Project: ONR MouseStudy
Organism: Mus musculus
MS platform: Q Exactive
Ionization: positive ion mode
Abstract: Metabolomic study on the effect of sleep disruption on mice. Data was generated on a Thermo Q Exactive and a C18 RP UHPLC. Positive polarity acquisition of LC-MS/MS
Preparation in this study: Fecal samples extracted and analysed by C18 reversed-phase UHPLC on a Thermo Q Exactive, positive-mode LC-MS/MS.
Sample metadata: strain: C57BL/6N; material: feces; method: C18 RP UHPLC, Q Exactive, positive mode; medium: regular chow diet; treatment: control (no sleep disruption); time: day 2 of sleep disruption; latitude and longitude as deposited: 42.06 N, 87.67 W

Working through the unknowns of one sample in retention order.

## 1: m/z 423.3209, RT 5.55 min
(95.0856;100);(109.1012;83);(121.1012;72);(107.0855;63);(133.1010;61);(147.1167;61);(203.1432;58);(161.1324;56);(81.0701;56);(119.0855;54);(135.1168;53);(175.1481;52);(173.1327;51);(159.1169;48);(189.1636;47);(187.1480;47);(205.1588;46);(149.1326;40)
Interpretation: Fragments with one fitting formula: 173.1327 C13H17+, 161.1324 C12H17+, 159.1169 C12H15+, 149.1326 C11H17+, 147.1167 C11H15+, 135.1168 C10H15+, 133.1010 C10H13+, 119.0855 C9H11+, 109.1012 C8H13+, 107.0855 C8H11+, 95.0856 C7H11+, 81.0701 C6H9+.

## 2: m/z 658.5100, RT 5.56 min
(89.0598;100) "C4H9O2+";(59.0496;80) "C3H7O+";(133.0860;64) "C6H13O3+";(117.0909;24) "C6H13O2+";(177.1126;18) "C8H17O4+";(57.0340;16) "C3H5O+";(87.0441;15) "C4H7O2+";(73.0287;13) "C3H5O2+";(71.0859;13) "C5H11+";(115.0754;13) "C6H11O2+";(81.0701;11) "C6H9+";(85.1014;11) "C6H13+";(317.2091;10) "C20H29O3+";(57.0704;10) "C4H9+";(99.0805;9) "C6H11O+";(109.1012;8) "C8H13+";(175.1331;8) "C9H19O3+";(279.2308;5) "C18H31O2+"
Interpretation: Tentatively CCCCCCCCCCCCOCCOCCCOCCOCCOCCOCCOCCOCCOCCOCCO or a related isomer (C33H68O11, [M+NH4]+). Likely class: Organooxygen compounds. (p = 0.51)

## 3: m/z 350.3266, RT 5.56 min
(151.0965;100) "C6H15O4+ (loss of C13H29N)";(89.0597;90);(73.0287;48) "C3H5O2+";(57.0704;34) "C4H9+";(71.0858;32) "C5H11+";(85.1013;22) "C6H13+";(133.0858;18);(179.0914;7);(107.0703;6) "C4H11O3+";(152.0997;6);(333.3013;4);(90.0629;4);(99.1168;3);(161.0809;2)
Interpretation: Tentatively 2-[2-(2-tridecoxyethoxy)ethoxy]ethanol, CCCCCCCCCCCCCOCCOCCOCCO or a related isomer (C19H40O4, [M+NH4]+). Likely class: Organooxygen compounds. (p = 0.64).
Structure candidates for C19H40O4 [M+NH4]+, most likely first: 2-[2-(2-tridecoxyethoxy)ethoxy]ethanol, CCCCCCCCCCCCCOCCOCCOCCO (64%); 2-[2-[2-(11-methyldodecoxy)ethoxy]ethoxy]ethanol, CC(C)CCCCCCCCCCOCCOCCOCCO (3%); none of these (33%)

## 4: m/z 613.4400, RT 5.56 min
(613.4443;100) "C36H62NaO6+ precursor";(89.0598;87);(133.0859;51);(59.0496;28) "C3H7O+";(279.2318;21) "C18H31O2+";(81.0700;21) "C6H9+";(95.0856;18) "C7H11+";(109.1013;16) "C8H13+";(177.1125;16);(131.0703;13) "C6H11O3+";(415.2548;12);(71.0860;11) "C5H11+";(57.0704;11) "C4H9+";(121.1015;10);(67.0547;10) "C5H7+";(73.0287;9) "C3H5O2+";(135.1168;8) "C10H15+";(87.0441;8) "C4H7O2+"
Interpretation: Tentative composition C36H62NaO6+. This scan alone may not settle the call. (p = 0.71)

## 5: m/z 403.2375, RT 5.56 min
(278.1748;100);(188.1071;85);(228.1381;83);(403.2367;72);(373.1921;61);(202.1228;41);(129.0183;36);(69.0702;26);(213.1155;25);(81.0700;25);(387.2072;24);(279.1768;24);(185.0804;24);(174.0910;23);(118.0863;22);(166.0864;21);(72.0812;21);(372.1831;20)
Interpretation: Tentative formulas, best first: C18H35N4O4S+, score 0.08. Fragments with one fitting formula: 118.0863 C5H12NO2+, 81.0700 C6H9+, 72.0812 C4H10N+, 69.0702 C5H9+.

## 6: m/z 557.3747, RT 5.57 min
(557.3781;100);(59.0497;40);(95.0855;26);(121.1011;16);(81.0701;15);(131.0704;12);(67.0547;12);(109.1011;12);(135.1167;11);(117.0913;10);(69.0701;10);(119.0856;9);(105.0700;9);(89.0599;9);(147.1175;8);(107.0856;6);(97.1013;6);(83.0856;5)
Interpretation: Fragments with one fitting formula: 147.1175 C11H15+, 135.1167 C10H15+, 119.0856 C9H11+, 109.1011 C8H13+, 107.0856 C8H11+, 105.0700 C8H9+, 97.1013 C7H13+, 95.0855 C7H11+, 89.0599 C4H9O2+, 83.0856 C6H11+, 81.0701 C6H9+, 69.0701 C5H9+, 67.0547 C5H7+, 59.0497 C3H7O+. Commonly read as 89.0599 (polyethylene glycol unit), though other structures fit.

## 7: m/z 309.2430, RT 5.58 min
(277.2155;100) "C18H29O2+ (loss of CH4O)";(81.0700;47) "C6H9+";(151.1118;43) "C10H15O+ (loss of C9H18O2)";(93.0698;41) "C7H9+";(69.0703;34) "C5H9+";(95.0855;33) "C7H11+";(107.0855;33) "C8H11+";(161.1325;31) "C12H17+ (loss of C7H16O3)";(67.0547;30) "C5H7+";(125.0964;27) "C8H13O+ (loss of C11H20O2)";(109.1013;26) "C8H13+";(95.0491;24) "C6H7O+";(97.1014;23) "C7H13+";(121.1013;23);(133.1012;22) "C10H13+ (loss of C9H20O3)";(83.0857;22) "C6H11+";(147.1169;22) "C11H15+ (loss of C8H18O3)";(79.0545;22) "C6H7+"
Interpretation: Probably FA 18:3;O methyl ester, C19H32O3, as [M+H]+. (p = 0.74)

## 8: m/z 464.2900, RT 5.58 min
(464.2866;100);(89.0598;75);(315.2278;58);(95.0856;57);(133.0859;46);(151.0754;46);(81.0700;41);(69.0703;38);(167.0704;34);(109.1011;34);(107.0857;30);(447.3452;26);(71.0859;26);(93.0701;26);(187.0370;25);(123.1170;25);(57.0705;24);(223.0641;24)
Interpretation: Fragments with one fitting formula: 123.1170 C9H15+, 109.1011 C8H13+, 107.0857 C8H11+, 95.0856 C7H11+, 93.0701 C7H9+, 89.0598 C4H9O2+, 81.0700 C6H9+, 71.0859 C5H11+, 69.0703 C5H9+, 57.0705 C4H9+. Commonly read as 89.0598 (polyethylene glycol unit), though other structures fit.

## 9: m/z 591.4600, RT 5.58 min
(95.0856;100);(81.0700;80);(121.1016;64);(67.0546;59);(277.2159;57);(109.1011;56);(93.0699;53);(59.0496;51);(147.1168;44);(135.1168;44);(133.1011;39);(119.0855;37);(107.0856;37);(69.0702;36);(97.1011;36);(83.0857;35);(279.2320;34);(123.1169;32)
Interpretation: Fragments with one fitting formula: 147.1168 C11H15+, 135.1168 C10H15+, 133.1011 C10H13+, 123.1169 C9H15+, 119.0855 C9H11+, 109.1011 C8H13+, 107.0856 C8H11+, 97.1011 C7H13+, 95.0856 C7H11+, 93.0699 C7H9+, 83.0857 C6H11+, 81.0700 C6H9+, 69.0702 C5H9+, 67.0546 C5H7+, 59.0496 C3H7O+.

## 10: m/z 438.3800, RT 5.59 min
(89.0598;100);(133.0860;65);(239.1489;59) "C10H23O6+ (loss of C13H29N)";(57.0704;12) "C4H9+";(71.0859;12) "C5H11+";(177.1121;9);(85.1013;8) "C6H13+";(151.0966;7) "C6H15O4+";(240.1527;6);(195.1228;5) "C8H19O5+";(109.1012;5) "C8H13+";(123.0804;5) "C8H11O+";(421.3528;4) "C23H49O6+ (loss of NH3)";(95.0856;4) "C7H11+";(81.0701;4) "C6H9+";(111.0806;4);(134.0891;4);(90.0631;4)
Interpretation: Likely formula C23H48O6 ([M+NH4]+, ion C23H52NO6+). Likely class: Organooxygen compounds. (p = 0.88).
Structure candidates for C23H48O6 [M+NH4]+, most likely first: 2-[2-[2-[2-(2-tridecoxyethoxy)ethoxy]ethoxy]ethoxy]ethanol, CCCCCCCCCCCCCOCCOCCOCCOCCOCCO (13%); CCCCCCCCCCCC(C)OCCOCCOCCOCCOCCO (in silico) (8%); CCCCCCCC(CCCCC)OCCOCCOCCOCCOCCO (3%); none of these (76%)

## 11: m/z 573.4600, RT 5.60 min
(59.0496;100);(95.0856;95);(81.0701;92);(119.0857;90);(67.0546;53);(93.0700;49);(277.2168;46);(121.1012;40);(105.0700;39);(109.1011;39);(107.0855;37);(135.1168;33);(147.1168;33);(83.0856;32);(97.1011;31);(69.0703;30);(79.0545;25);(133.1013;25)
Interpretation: Tentative formulas, best first: C35H61N2O4+, score 0.14. Fragments with one fitting formula: 147.1168 C11H15+, 135.1168 C10H15+, 133.1013 C10H13+, 119.0857 C9H11+, 109.1011 C8H13+, 107.0855 C8H11+, 105.0700 C8H9+, 97.1011 C7H13+, 95.0856 C7H11+, 93.0700 C7H9+, 83.0856 C6H11+, 81.0701 C6H9+, 79.0545 C6H7+, 69.0703 C5H9+, 67.0546 C5H7+, 59.0496 C3H7O+.

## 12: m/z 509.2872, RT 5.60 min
(509.2842;100) "C29H42NaO6+ precursor";(89.0600;17);(95.0855;14) "C7H11+";(57.0704;12) "C4H9+";(81.0702;12) "C6H9+";(71.0856;11) "C5H11+";(109.1008;10) "C8H13+";(104.1067;10);(337.2714;9);(133.0855;9);(67.0544;9) "C5H7+";(69.0701;8) "C5H9+";(107.0853;7) "C8H11+";(73.0285;7) "C3H5O2+";(165.0902;7) "C10H13O2+";(161.1331;7) "C12H17+";(135.1165;6) "C10H15+";(121.1009;6)
Interpretation: Likely formula C29H42O6 ([M+Na]+, ion C29H42NaO6+). This ion alone may not settle the call. (p = 0.70)

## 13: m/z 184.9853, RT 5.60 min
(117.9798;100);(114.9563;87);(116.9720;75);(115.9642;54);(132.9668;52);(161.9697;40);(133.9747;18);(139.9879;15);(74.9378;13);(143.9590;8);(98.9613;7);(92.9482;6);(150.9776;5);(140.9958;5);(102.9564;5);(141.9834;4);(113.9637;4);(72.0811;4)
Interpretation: Reads as inorganic or metal-containing ion. (p = 0.80)

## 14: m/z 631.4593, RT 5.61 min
(631.4551;100) "C36H64NaO7+ precursor";(59.0496;46) "C3H7O+";(353.2292;29) "C18H34NaO5+";(335.2176;15) "C18H32NaO4+";(95.0856;15) "C7H11+";(117.0911;12) "C6H13O2+";(81.0700;10) "C6H9+";(57.0341;10) "C3H5O+";(337.2358;9);(319.2233;9) "C18H32NaO3+";(101.0711;8);(87.0443;8) "C4H7O2+";(109.1011;5) "C8H13+";(103.0387;5) "C4H7O3+";(613.4443;5) "C36H62NaO6+ (loss of H2O)";(99.0803;5) "C6H11O+";(175.1331;4) "C9H19O3+";(279.2321;4) "C18H31O2+"
Interpretation: Tentative composition C36H64NaO7+. (p = 0.50)

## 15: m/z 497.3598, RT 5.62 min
(497.3622;100) "C30H50NaO4+ precursor";(89.0598;61);(73.0288;43) "C3H5O2+";(133.0860;29);(57.0704;20) "C4H9+";(71.0859;19) "C5H11+";(283.1749;14);(85.1013;12) "C6H13+";(177.1122;11);(451.3630;7);(81.0702;6) "C6H9+";(116.0709;6);(95.0858;6) "C7H11+";(109.1013;6) "C8H13+";(73.0653;4) "C4H9O+";(87.0442;4) "C4H7O2+";(90.0633;4);(284.1797;4)
Interpretation: Likely formula C30H50O4 ([M+Na]+, ion C30H50NaO4+). This ion alone may not settle the call. (p = 0.71)

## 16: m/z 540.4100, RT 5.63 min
(89.0598;100) "C4H9O2+";(73.0287;100) "C3H5O2+";(133.0858;59) "C6H13O3+";(71.0858;41) "C5H11+";(57.0704;39) "C4H9+";(85.1012;32) "C6H13+";(59.0497;28) "C3H7O+";(81.0702;20) "C6H9+";(95.0856;19) "C7H11+";(327.2020;18) "C14H31O8+";(69.0703;16) "C5H9+";(109.1012;14) "C8H13+";(115.0755;8) "C6H11O2+";(117.0913;8) "C6H13O2+";(177.1129;8) "C8H17O4+";(163.1488;7) "C12H19+";(99.0803;7) "C6H11O+";(73.0651;7) "C4H9O+"
Interpretation: Likely formula C27H54O9 ([M+NH4]+, ion C27H58NO9+). (p = 0.80).
Structure candidates for C27H54O9 [M+NH4]+, most likely first: CCCCCCCCCCCCC(=O)OCCOCCOCCOCCOCCOCCOCCO (in silico) (12%); none of these (88%)

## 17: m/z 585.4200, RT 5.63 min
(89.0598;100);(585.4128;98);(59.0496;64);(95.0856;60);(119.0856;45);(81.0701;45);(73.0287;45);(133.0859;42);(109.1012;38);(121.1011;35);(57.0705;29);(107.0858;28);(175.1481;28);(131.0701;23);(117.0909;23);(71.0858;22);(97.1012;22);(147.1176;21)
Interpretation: Tentative formulas, best first: C29H61O11+, score 0.14. Fragments with one fitting formula: 147.1176 C11H15+, 119.0856 C9H11+, 109.1012 C8H13+, 107.0858 C8H11+, 97.1012 C7H13+, 95.0856 C7H11+, 89.0598 C4H9O2+, 81.0701 C6H9+, 73.0287 C3H5O2+, 71.0858 C5H11+, 59.0496 C3H7O+, 57.0705 C4H9+. Commonly read as 89.0598 (polyethylene glycol unit), though other structures fit.

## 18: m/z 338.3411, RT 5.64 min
(189.0057;100);(198.1489;84);(126.1276;76) "C8H16N+";(238.1802;73);(109.1013;73) "C8H13+";(166.1589;67) "C11H20N+ (loss of C11H24O)";(81.0701;60) "C6H9+";(70.0655;59) "C4H8N+";(69.0702;51) "C5H9+";(95.0856;49) "C7H11+";(191.0006;47);(67.0547;42) "C5H7+";(83.0857;42) "C6H11+";(174.9902;41);(225.0419;39);(93.0700;36) "C7H9+";(97.1012;33) "C7H13+";(203.0212;33)
Interpretation: Likely formula C22H43NO ([M+H]+, ion C22H44NO+). (p = 0.72)

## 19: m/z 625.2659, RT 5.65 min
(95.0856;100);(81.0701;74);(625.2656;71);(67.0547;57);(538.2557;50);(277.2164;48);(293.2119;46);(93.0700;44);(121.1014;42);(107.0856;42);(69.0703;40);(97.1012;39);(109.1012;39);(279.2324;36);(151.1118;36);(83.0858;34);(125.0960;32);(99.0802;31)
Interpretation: Tentative formulas, best first: C34H41O11+, score 0.13. Fragments with one fitting formula: 109.1012 C8H13+, 107.0856 C8H11+, 97.1012 C7H13+, 95.0856 C7H11+, 93.0700 C7H9+, 83.0858 C6H11+, 81.0701 C6H9+, 69.0703 C5H9+, 67.0547 C5H7+.

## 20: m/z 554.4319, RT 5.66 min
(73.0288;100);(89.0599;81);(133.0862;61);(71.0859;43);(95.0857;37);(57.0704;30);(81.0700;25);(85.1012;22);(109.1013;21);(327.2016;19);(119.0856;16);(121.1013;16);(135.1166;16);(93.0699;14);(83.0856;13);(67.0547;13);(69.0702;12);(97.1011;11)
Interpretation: Fragments with one fitting formula: 135.1166 C10H15+, 119.0856 C9H11+, 109.1013 C8H13+, 97.1011 C7H13+, 95.0857 C7H11+, 93.0699 C7H9+, 89.0599 C4H9O2+, 85.1012 C6H13+, 83.0856 C6H11+, 81.0700 C6H9+, 73.0288 C3H5O2+, 71.0859 C5H11+, 69.0702 C5H9+, 67.0547 C5H7+, 57.0704 C4H9+. Commonly read as 89.0599 (polyethylene glycol unit), though other structures fit.

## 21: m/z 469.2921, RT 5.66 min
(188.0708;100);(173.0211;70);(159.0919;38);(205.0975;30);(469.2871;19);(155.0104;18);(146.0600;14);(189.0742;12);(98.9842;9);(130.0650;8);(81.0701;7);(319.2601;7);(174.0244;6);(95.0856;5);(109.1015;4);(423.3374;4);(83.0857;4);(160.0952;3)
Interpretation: The ion is C22H46O8P+. This scan alone may not settle the call.

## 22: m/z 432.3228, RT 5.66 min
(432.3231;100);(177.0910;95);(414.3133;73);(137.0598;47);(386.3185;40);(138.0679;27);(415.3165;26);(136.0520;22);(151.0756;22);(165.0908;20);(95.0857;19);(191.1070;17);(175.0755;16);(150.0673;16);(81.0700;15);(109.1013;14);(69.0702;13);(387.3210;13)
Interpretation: Tentative formulas, best first: C25H42N3O3+, score 0.88. If right, neutral C25H41N3O3, [M+H]+. If C25H42N3O3+: fragments: 414.3133 C25H40N3O2+, 386.3185 C24H40N3O+, 191.1070 C12H15O2+, 177.0910 C11H13O2+, 175.0755 C11H11O2+, 165.0908 C10H13O2+, 151.0756 C9H11O2+, 137.0598 C8H9O2+, 109.1013 C8H13+, 95.0857 C7H11+, 81.0700 C6H9+, 69.0702 C5H9+. Precursor loses H2O to 414.3133, CH2O2 to 386.3185.

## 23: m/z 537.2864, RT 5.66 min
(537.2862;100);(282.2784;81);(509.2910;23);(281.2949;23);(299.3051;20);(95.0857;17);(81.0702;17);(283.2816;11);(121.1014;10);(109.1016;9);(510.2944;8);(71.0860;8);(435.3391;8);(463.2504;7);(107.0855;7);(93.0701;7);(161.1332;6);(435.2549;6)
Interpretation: Likely formula C33H36N4O3 ([M+H]+, ion C33H37N4O3+).

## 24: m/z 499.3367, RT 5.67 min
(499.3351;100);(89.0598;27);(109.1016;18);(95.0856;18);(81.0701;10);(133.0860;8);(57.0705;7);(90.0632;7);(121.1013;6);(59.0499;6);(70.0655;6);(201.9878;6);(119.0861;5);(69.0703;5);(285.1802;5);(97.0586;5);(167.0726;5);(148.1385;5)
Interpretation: Tentative formulas, best first: C26H47N2O7+, score 0.10. Fragments with one fitting formula: 119.0861 C9H11+, 109.1016 C8H13+, 95.0856 C7H11+, 89.0598 C4H9O2+, 81.0701 C6H9+, 70.0655 C4H8N+, 69.0703 C5H9+, 59.0499 C3H7O+, 57.0705 C4H9+. Commonly read as 89.0598 (polyethylene glycol unit), 70.0655 (proline immonium), though other structures fit.

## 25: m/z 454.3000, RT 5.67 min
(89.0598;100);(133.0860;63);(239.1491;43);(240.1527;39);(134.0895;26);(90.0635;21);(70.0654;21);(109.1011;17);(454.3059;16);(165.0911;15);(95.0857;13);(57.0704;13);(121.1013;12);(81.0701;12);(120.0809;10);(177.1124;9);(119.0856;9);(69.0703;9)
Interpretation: Tentative formulas, best first: C21H44NO9+, score 0.42. Fragments with one fitting formula: 120.0809 C8H10N+, 119.0856 C9H11+, 109.1011 C8H13+, 95.0857 C7H11+, 89.0598 C4H9O2+, 81.0701 C6H9+, 70.0654 C4H8N+, 69.0703 C5H9+, 57.0704 C4H9+. Commonly read as 89.0598 (polyethylene glycol unit), 70.0654 (proline immonium), though other structures fit.
